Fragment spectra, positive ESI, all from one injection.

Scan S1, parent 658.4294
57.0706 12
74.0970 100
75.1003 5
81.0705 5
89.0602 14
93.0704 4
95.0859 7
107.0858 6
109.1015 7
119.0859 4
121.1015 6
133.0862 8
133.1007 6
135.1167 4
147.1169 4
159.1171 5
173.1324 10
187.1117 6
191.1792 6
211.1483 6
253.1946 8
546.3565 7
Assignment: Small ions: 173.1324 C13H17+, 109.1015 C8H13+, 107.0858 C8H11+, 95.0859 C7H11+, 89.0602 C4H9O2+. tR 10.1 min.

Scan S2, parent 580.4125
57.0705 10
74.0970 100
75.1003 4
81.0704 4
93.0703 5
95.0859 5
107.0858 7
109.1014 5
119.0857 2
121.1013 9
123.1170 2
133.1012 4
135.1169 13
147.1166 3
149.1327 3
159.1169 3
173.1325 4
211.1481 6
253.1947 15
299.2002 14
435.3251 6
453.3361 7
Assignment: Small ions: 135.1169 C10H15+, 109.1014 C8H13+, 107.0858 C8H11+, 74.0970 C4H12N+. Tentative formulas, best first: C33H59NO5P+ (91% of fragment height). tR 10.0 min.

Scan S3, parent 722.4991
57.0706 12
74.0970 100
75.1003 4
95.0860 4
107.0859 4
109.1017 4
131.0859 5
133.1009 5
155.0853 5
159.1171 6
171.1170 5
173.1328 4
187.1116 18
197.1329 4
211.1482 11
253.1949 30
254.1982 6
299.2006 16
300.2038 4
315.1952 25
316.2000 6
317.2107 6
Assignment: Small ions: 171.1170 C13H15+, 159.1171 C12H15+. tR 9.8 min.

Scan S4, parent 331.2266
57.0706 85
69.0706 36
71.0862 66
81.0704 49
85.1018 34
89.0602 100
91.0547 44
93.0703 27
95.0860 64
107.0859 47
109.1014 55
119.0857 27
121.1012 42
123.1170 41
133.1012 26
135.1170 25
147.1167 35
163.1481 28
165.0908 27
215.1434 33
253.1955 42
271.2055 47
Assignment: Tentative composition C21H31O3+. tR 9.8 min.
Peak assignments: 57.0706 = C4H9+; 69.0706 = C5H9+; 71.0862 = C5H11+; 81.0704 = C6H9+; 85.1018 = C6H13+; 91.0547 = C7H7+; 93.0703 = C7H9+; 95.0860 = C7H11+; 107.0859 = C8H11+; 109.1014 = C8H13+; 119.0857 = C9H11+; 123.1170 = C9H15+; 135.1170 = C10H15+; 147.1167 = C11H15+; 163.1481 = C12H19+; 165.0908 = C10H13O2+; 215.1434 = C15H19O+; 253.1955 = C19H25+ loss of C2H6O3; 271.2055 = C19H27O+ loss of C2H4O2

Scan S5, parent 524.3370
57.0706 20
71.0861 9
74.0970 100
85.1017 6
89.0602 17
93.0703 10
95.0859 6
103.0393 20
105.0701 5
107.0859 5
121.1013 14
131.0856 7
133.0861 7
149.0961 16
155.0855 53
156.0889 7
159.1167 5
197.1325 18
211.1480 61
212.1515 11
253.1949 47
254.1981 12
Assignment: Small ions: 155.0855 C12H11+, 149.0961 C10H13O+, 131.0856 C10H11+, 107.0859 C8H11+, 103.0393 C4H7O3+, 95.0859 C7H11+, 93.0703 C7H9+, 89.0602 C4H9O2+, 85.1017 C6H13+. tR 9.7 min.

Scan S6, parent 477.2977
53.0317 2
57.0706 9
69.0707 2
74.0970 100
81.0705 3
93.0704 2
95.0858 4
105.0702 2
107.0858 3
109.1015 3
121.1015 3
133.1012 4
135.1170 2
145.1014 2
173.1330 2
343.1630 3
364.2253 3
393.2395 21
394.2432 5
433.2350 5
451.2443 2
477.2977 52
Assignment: Tentative composition C29H42NaO4+. This ion alone may not settle the call. Some main peaks are unassigned, so the spectrum may be mixed. tR 9.7 min.

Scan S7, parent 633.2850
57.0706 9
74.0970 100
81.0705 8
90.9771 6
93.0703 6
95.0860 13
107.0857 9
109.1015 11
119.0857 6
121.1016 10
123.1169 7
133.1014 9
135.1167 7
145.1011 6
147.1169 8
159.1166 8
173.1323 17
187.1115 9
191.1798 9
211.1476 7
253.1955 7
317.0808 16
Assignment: Small ions: 173.1323 C13H17+, 159.1166 C12H15+, 147.1169 C11H15+, 145.1011 C11H13+, 135.1167 C10H15+, 123.1169 C9H15+, 119.0857 C9H11+, 109.1015 C8H13+, 107.0857 C8H11+, 95.0860 C7H11+, 93.0703 C7H9+. tR 10.1 min.

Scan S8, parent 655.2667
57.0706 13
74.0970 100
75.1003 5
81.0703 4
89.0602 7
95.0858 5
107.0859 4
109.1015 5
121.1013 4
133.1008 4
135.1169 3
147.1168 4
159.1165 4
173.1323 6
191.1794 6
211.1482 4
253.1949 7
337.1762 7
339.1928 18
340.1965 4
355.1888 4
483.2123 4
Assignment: Small ions: 173.1323 C13H17+, 109.1015 C8H13+, 95.0858 C7H11+, 89.0602 C4H9O2+. tR 10.0 min.

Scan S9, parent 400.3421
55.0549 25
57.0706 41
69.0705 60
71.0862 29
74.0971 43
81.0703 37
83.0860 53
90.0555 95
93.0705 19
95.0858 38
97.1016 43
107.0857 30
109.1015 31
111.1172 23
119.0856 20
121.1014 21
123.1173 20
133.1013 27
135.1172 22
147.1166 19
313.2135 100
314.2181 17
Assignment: Composition C23H46NO4+; not identified further. Class: Carboxylic acids and derivatives. tR 9.9 min.
Peak assignments: 55.0549 = C4H7+; 57.0706 = C4H9+; 69.0705 = C5H9+; 71.0862 = C5H11+; 74.0971 = C4H12N+; 81.0703 = C6H9+; 83.0860 = C6H11+; 90.0555 = C3H8NO2+; 93.0705 = C7H9+; 95.0858 = C7H11+; 97.1016 = C7H13+; 107.0857 = C8H11+; 109.1015 = C8H13+; 111.1172 = C8H15+; 119.0856 = C9H11+; 123.1173 = C9H15+; 135.1172 = C10H15+; 147.1166 = C11H15+

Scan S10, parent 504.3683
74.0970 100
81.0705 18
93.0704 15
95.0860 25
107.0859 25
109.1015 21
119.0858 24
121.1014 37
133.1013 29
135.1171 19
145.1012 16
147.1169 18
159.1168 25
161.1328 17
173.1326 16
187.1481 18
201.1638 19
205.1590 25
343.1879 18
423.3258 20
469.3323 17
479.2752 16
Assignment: Tentative composition C30H50NO5+. tR 9.8 min.
Peak assignments: 81.0705 = C6H9+; 93.0704 = C7H9+; 95.0860 = C7H11+; 107.0859 = C8H11+; 109.1015 = C8H13+; 119.0858 = C9H11+; 135.1171 = C10H15+; 145.1012 = C11H13+; 147.1169 = C11H15+; 159.1168 = C12H15+; 161.1328 = C12H17+; 173.1326 = C13H17+; 187.1481 = C14H19+; 201.1638 = C15H21+; 205.1590 = C14H21O+; 423.3258 = C29H43O2+ loss of CH7NO3; 469.3323 = C30H45O4+ loss of H2O + NH3

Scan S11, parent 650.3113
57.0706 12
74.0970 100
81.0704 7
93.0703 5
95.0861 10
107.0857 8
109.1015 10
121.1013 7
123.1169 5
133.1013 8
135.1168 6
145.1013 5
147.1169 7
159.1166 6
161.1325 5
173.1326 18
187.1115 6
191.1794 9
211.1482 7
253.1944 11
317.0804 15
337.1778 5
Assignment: Small ions: 173.1326 C13H17+, 159.1166 C12H15+, 147.1169 C11H15+, 135.1168 C10H15+, 123.1169 C9H15+, 109.1015 C8H13+, 107.0857 C8H11+, 95.0861 C7H11+, 93.0703 C7H9+, 81.0704 C6H9+. tR 10.1 min.

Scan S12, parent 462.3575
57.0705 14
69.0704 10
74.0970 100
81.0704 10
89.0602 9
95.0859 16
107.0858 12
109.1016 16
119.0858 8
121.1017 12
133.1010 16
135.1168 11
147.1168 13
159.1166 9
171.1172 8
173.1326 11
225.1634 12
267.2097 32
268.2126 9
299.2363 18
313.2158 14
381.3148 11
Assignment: Tentative composition C28H48NO4+. tR 9.9 min.
Peak assignments: 57.0705 = C4H9+; 69.0704 = C5H9+; 74.0970 = C4H12N+; 81.0704 = C6H9+; 95.0859 = C7H11+; 107.0858 = C8H11+; 109.1016 = C8H13+; 119.0858 = C9H11+; 135.1168 = C10H15+; 147.1168 = C11H15+; 159.1166 = C12H15+; 171.1172 = C13H15+; 173.1326 = C13H17+; 225.1634 = C17H21+; 381.3148 = C27H41O+ loss of CH7NO3

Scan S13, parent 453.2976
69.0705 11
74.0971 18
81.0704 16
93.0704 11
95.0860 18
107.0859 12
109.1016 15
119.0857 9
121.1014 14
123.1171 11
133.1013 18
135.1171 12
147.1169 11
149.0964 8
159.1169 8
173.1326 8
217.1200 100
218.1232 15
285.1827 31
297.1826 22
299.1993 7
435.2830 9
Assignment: Likely formula C27H42O4 ([M+Na]+, ion C27H42NaO4+). This ion alone may not settle the call. tR 9.6 min.
Peak assignments: 69.0705 = C5H9+; 81.0704 = C6H9+; 93.0704 = C7H9+; 95.0860 = C7H11+; 107.0859 = C8H11+; 109.1016 = C8H13+; 119.0857 = C9H11+; 123.1171 = C9H15+; 135.1171 = C10H15+; 147.1169 = C11H15+; 149.0964 = C10H13O+; 159.1169 = C12H15+; 173.1326 = C13H17+; 217.1200 = C12H18NaO2+; 285.1827 = C17H26NaO2+; 297.1826 = C18H26NaO2+; 299.1993 = C18H28NaO2+

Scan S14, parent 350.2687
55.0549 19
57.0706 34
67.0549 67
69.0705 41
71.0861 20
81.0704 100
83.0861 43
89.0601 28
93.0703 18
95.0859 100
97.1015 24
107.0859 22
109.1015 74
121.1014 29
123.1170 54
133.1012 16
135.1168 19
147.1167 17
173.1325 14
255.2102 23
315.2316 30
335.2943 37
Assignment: Likely formula C21H32O3 ([M+NH4]+, ion C21H36NO3+). tR 10.0 min.
Peak assignments: 55.0549 = C4H7+; 57.0706 = C4H9+; 67.0549 = C5H7+; 69.0705 = C5H9+; 71.0861 = C5H11+; 81.0704 = C6H9+; 83.0861 = C6H11+; 93.0703 = C7H9+; 95.0859 = C7H11+; 97.1015 = C7H13+; 107.0859 = C8H11+; 109.1015 = C8H13+; 123.1170 = C9H15+; 135.1168 = C10H15+; 147.1167 = C11H15+; 173.1325 = C13H17+; 255.2102 = C19H27+ loss of C2H9NO3; 315.2316 = C21H31O2+ loss of H2O + NH3

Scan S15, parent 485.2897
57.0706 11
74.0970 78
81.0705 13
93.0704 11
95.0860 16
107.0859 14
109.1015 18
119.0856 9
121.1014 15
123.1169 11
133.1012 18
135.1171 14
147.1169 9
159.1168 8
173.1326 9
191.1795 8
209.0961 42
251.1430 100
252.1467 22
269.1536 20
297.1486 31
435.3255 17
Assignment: Tentative composition C29H41O6+. tR 10.0 min.
Peak assignments: 57.0706 = C4H9+; 81.0705 = C6H9+; 93.0704 = C7H9+; 95.0860 = C7H11+; 107.0859 = C8H11+; 109.1015 = C8H13+; 119.0856 = C9H11+; 123.1169 = C9H15+; 135.1171 = C10H15+; 147.1169 = C11H15+; 159.1168 = C12H15+; 173.1326 = C13H17+; 191.1795 = C14H23+; 209.0961 = C15H13O+; 251.1430 = C18H19O+; 269.1536 = C18H21O2+; 297.1486 = C19H21O3+

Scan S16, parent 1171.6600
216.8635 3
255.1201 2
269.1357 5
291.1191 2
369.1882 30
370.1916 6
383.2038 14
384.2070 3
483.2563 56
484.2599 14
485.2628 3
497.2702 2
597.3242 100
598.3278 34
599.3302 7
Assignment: Composition C58H100NaO22+; not identified further. This ion alone may not settle the call. Some main peaks are unassigned, so the spectrum may be mixed. tR 9.9 min.

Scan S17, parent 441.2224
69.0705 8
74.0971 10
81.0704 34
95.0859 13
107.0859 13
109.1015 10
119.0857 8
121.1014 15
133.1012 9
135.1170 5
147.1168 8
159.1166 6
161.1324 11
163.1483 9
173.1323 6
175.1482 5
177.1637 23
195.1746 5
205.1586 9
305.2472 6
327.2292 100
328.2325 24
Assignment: Tentative composition C21H33N2O8+. The call may need more than this one scan. tR 9.8 min.
Peak assignments: 69.0705 = C5H9+; 74.0971 = C4H12N+; 81.0704 = C6H9+; 95.0859 = C7H11+; 107.0859 = C8H11+; 109.1015 = C8H13+; 119.0857 = C9H11+; 135.1170 = C10H15+; 147.1168 = C11H15+; 159.1166 = C12H15+; 161.1324 = C12H17+; 163.1483 = C12H19+; 173.1323 = C13H17+; 175.1482 = C13H19+; 177.1637 = C13H21+; 195.1746 = C13H23O+; 205.1586 = C14H21O+; 305.2472 = C20H33O2+; 327.2292 = C17H31N2O4+

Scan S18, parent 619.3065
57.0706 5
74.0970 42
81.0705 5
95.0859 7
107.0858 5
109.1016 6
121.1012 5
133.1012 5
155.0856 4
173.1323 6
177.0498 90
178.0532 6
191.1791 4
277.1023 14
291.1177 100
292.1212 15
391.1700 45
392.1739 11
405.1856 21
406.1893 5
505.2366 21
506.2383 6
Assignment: Small ions: 173.1323 C13H17+, 109.1016 C8H13+, 107.0858 C8H11+, 95.0859 C7H11+. tR 9.9 min.

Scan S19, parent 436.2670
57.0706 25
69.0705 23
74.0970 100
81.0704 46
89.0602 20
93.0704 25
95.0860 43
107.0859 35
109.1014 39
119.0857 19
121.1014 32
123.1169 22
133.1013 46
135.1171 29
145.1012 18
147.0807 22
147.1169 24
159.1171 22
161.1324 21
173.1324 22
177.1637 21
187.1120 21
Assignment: Small ions: 173.1324 C13H17+, 161.1324 C12H17+, 159.1171 C12H15+, 147.1169 C11H15+, 145.1012 C11H13+, 135.1171 C10H15+, 123.1169 C9H15+, 119.0857 C9H11+, 109.1014 C8H13+, 107.0859 C8H11+, 95.0860 C7H11+, 93.0704 C7H9+, 89.0602 C4H9O2+, 81.0704 C6H9+. tR 9.8 min.

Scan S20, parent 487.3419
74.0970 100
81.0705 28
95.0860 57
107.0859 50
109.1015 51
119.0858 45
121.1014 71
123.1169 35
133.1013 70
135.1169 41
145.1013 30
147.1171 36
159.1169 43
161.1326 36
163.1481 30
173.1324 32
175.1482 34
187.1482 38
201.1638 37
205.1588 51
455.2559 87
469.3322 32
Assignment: Likely formula C30H46O5 ([M+H]+, ion C30H47O5+). tR 9.8 min.
Peak assignments: 81.0705 = C6H9+; 95.0860 = C7H11+; 107.0859 = C8H11+; 109.1015 = C8H13+; 119.0858 = C9H11+; 123.1169 = C9H15+; 135.1169 = C10H15+; 145.1013 = C11H13+; 147.1171 = C11H15+; 159.1169 = C12H15+; 161.1326 = C12H17+; 163.1481 = C12H19+; 173.1324 = C13H17+; 175.1482 = C13H19+; 187.1482 = C14H19+; 201.1638 = C15H21+; 205.1588 = C14H21O+; 469.3322 = C30H45O4+ loss of H2O

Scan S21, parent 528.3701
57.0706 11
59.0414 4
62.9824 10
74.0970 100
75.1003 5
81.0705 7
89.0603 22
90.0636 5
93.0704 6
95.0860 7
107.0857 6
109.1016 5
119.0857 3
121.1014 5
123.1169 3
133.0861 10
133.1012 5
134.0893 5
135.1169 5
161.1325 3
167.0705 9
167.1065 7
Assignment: Tentative composition C32H50NO5+. This ion alone may not settle the call. tR 9.8 min.
Peak assignments: 57.0706 = C4H9+; 74.0970 = C4H12N+; 81.0705 = C6H9+; 93.0704 = C7H9+; 95.0860 = C7H11+; 107.0857 = C8H11+; 109.1016 = C8H13+; 135.1169 = C10H15+; 167.0705 = C9H11O3+; 167.1065 = C10H15O2+

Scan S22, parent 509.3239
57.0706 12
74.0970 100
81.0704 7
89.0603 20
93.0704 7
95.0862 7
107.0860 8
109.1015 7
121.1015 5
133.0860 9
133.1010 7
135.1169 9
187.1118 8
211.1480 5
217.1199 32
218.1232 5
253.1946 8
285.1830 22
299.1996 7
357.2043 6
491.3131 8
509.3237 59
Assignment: Composition C30H46NaO5+; not identified further. This ion alone may not settle the call. tR 9.8 min.

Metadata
Source given for the study: environmental samples
MS platform: Q Exactive HF
Preparation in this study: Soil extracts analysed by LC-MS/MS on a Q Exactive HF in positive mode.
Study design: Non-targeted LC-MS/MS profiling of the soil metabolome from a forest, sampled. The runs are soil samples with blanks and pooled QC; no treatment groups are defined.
Sample metadata: setting: forest; method: positive mode LC-MS/MS, Q Exactive HF; material: forest soil
Dataset: Tuebingen Forest Soil Meta-Metabolome
Repository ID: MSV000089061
